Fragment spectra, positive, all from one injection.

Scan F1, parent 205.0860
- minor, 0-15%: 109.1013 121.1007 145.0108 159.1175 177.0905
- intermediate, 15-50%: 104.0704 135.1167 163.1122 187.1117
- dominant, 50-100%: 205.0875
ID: Tentative composition C12H13O3+. A better scan would help confirm this. Elutes at 1549 s.

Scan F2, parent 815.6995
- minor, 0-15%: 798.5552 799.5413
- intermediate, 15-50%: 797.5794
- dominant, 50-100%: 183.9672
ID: Tentative composition C47H96N2O6P+. A better scan would help confirm this. Elutes at 1557 s.

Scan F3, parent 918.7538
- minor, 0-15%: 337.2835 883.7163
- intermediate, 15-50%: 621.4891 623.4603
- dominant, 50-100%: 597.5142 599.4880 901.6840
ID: Tentative composition C59H100NO6+. Elutes at 1564 s.

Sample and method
Sample origin: Homo sapiens
Instrument: LTQ Velos ETD
Study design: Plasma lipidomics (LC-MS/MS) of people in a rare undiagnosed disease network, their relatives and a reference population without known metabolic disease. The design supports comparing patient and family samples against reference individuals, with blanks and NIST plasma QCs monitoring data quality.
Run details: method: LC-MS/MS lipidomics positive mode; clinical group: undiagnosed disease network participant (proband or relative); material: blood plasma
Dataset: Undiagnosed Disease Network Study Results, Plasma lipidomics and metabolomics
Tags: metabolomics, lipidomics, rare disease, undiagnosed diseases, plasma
